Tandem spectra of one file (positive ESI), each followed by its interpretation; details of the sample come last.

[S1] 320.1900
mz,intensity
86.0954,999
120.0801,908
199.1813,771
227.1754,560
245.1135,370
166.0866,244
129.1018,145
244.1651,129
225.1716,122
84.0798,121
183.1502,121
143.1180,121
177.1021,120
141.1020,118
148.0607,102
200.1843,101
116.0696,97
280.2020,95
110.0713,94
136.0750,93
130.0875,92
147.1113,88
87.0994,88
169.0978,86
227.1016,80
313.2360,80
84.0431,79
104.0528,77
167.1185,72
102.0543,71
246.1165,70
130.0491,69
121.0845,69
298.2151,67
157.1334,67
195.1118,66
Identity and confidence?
Low-mass fragments fit 130.0491 C5H8NO3+, 120.0801 C8H10N+, 116.0696 C5H10NO2+, 102.0543 C4H8NO2+, 86.0954 C5H12N+, 84.0798 C5H10N+. No confident formula. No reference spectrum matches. Eluted at 3.8 min.

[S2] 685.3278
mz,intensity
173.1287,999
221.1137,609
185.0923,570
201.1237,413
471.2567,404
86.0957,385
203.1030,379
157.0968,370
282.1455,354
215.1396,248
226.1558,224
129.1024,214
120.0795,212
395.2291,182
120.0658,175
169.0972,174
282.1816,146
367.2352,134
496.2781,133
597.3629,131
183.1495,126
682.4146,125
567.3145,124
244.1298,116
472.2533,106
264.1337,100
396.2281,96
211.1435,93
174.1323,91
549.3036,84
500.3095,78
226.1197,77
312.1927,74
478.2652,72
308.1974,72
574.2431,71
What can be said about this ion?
Low-mass fragments fit 129.1024 C6H13N2O+, 120.0658 C4H10NO3+, 86.0957 C5H12N+. No confident formula. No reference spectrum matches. Eluted at 3.9 min.

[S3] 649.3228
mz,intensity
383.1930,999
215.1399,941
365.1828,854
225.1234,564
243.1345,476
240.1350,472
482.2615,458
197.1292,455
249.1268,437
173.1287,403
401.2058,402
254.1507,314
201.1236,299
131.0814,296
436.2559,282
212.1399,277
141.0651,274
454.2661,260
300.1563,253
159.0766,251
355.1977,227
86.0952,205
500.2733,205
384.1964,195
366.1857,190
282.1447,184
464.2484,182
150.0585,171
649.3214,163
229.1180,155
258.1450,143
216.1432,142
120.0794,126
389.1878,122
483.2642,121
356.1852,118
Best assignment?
Likely formula C27H48N6O10S ([M+H]+, ion C27H49N6O10S+). Confidence 0.90. Eluted at 4.0 min.
Fragment ions: 86.0952 C5H12N+; 131.0814 C5H11N2O2+; 141.0651 C6H9N2O2+; 150.0585 C5H12NO2S+; 159.0766 C6H11N2O3+; 173.1287 C8H17N2O2+; 201.1236 C9H17N2O3+; 215.1399 C13H17N3+•; 225.1234 C11H17N2O3+; 258.1450 C11H20N3O4+; 282.1447 C13H20N3O4+; 355.1977 C16H27N4O5+; 389.1878 C12H29N4O10+; 401.2058 C14H33N4O7S+; 500.2733 C19H42N5O8S+ loss of C8H7NO2; 649.3214 C27H49N6O10S+ precursor

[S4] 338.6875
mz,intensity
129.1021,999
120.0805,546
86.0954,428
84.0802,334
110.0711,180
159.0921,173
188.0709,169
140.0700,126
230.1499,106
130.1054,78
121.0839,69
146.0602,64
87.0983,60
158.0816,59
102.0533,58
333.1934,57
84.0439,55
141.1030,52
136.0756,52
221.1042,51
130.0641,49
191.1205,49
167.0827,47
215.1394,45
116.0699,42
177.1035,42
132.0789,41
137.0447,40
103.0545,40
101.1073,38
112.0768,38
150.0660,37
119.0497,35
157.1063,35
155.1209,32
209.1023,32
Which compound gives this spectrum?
Low-mass fragments fit 136.0756 C8H10NO+, 129.1021 C6H13N2O+, 120.0805 C8H10N+, 86.0954 C5H12N+, 84.0802 C5H10N+, 84.0439 C4H6NO+. No confident formula. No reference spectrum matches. Eluted at 3.8 min.

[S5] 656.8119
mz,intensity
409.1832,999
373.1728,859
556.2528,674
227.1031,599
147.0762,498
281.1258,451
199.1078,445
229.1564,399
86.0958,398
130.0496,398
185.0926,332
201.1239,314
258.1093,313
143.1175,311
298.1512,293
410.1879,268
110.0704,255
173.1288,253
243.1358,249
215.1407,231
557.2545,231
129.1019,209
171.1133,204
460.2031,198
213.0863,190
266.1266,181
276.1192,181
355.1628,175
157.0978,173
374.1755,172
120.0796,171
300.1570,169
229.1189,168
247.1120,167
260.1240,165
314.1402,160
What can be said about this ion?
Low-mass fragments fit 130.0496 C5H8NO3+, 120.0796 C8H10N+, 110.0704 C5H8N3+, 86.0958 C5H12N+. No confident formula. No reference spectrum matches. Eluted at 4.0 min.

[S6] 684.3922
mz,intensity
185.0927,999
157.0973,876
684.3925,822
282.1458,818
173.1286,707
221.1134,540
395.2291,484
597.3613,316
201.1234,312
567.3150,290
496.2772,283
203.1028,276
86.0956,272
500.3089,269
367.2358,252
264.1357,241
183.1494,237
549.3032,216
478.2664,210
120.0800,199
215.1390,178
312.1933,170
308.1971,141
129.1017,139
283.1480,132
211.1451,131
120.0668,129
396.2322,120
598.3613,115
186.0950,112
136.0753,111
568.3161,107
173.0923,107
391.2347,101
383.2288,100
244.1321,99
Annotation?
Likely formula C31H53N7O10 ([M+H]+, ion C31H54N7O10+). A better scan would help confirm this. Confidence 0.85. Eluted at 3.9 min.
Fragment ions: 86.0956 C5H12N+; 120.0668 C7H8N2+•; 120.0800 C8H10N+; 129.1017 C6H13N2O+; 136.0753 C8H10NO+; 157.0973 C7H13N2O2+; 173.0923 C7H13N2O3+; 173.1286 C8H17N2O2+; 183.1494 C10H19N2O+; 201.1234 C9H17N2O3+; 215.1390 C10H19N2O3+; 244.1321 C15H18NO2+; 282.1458 C14H16N7+; 367.2358 C23H31N2O2+; 383.2288 C18H31N4O5+; 684.3925 C31H54N7O10+ precursor

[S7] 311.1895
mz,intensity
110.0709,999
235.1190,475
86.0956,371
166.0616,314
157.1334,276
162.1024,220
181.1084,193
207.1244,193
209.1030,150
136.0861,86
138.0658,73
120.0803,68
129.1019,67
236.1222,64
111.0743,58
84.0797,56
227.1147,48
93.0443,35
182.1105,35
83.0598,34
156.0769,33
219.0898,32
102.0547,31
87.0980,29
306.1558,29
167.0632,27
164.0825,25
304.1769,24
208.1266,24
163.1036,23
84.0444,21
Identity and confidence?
Low-mass fragments fit 157.1334 C8H17N2O+, 136.0861 C7H10N3+, 120.0803 C8H10N+, 86.0956 C5H12N+, 84.0797 C5H10N+. No confident formula. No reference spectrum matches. Eluted at 3.8 min.

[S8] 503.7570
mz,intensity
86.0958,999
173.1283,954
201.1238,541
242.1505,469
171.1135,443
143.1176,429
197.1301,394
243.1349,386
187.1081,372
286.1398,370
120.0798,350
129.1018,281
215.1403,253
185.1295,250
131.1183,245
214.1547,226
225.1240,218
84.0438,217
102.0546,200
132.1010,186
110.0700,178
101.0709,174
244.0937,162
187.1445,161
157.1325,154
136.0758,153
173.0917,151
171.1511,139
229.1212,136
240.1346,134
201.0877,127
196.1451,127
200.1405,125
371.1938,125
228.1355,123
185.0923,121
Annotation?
Low-mass fragments fit 136.0758 C8H10NO+, 131.1183 C6H15N2O+, 120.0798 C8H10N+, 110.0700 C5H8N3+, 102.0546 C4H8NO2+, 101.0709 C4H9N2O+, 86.0958 C5H12N+, 84.0438 C4H6NO+. No confident formula. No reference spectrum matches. Eluted at 3.8 min.

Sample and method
Species: Kyphosus hawaiiensis
MS platform: maXis
Preparation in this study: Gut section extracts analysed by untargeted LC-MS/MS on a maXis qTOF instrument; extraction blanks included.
Sample metadata: treatment: wild diet; material: gut (foregut or midgut); setting: wild-caught
Title: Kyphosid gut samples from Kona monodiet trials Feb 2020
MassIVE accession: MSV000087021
